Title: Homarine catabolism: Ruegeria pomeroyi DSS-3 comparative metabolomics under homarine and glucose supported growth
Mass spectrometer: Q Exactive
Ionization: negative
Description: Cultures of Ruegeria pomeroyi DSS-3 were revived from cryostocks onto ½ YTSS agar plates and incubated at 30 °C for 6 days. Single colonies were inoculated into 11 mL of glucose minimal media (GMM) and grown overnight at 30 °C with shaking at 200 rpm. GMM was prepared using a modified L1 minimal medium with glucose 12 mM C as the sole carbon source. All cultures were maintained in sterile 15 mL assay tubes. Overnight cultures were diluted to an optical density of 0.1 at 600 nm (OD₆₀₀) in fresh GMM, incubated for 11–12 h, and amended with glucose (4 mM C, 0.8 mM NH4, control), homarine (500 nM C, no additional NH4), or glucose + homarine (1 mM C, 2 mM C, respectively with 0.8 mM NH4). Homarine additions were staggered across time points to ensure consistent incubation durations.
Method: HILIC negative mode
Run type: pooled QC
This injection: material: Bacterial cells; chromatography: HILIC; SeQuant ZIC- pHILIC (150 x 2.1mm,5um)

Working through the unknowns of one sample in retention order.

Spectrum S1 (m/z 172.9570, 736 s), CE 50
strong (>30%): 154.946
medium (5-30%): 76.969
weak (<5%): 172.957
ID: Likely inorganic or metal-containing ion.

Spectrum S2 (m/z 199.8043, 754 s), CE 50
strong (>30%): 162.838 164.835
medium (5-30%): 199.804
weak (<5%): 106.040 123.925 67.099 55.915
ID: Likely inorganic or metal-containing ion.

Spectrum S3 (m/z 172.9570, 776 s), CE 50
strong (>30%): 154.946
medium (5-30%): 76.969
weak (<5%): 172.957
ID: Likely inorganic or metal-containing ion.

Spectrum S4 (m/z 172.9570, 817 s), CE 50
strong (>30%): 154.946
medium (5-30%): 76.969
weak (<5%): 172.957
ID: Likely inorganic or metal-containing ion.

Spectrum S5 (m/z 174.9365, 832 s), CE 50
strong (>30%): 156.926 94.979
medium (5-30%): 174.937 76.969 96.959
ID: Likely inorganic or metal-containing ion.

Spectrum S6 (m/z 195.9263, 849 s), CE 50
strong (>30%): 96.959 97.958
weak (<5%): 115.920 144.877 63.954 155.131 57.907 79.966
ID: Likely inorganic or metal-containing ion.

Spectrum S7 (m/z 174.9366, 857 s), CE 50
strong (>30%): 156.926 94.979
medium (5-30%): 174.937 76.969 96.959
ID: Likely inorganic or metal-containing ion.

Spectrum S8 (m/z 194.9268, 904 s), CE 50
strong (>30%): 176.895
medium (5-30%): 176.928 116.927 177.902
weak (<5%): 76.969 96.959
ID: Likely inorganic or metal-containing ion. The spectrum may be mixed.

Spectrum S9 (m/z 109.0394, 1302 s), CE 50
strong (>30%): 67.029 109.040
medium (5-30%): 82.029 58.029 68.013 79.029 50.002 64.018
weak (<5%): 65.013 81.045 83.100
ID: Neutral losses: HCN to 82.029, C2H2O to 67.029.

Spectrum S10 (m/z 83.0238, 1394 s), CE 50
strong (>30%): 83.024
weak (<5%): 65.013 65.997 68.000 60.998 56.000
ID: Neutral losses: NH3 to 65.997, H2O to 65.013.

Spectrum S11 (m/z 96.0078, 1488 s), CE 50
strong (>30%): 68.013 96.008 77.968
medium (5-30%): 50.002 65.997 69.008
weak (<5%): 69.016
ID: Neutral losses: CO to 68.013, CH2O2 to 50.002.
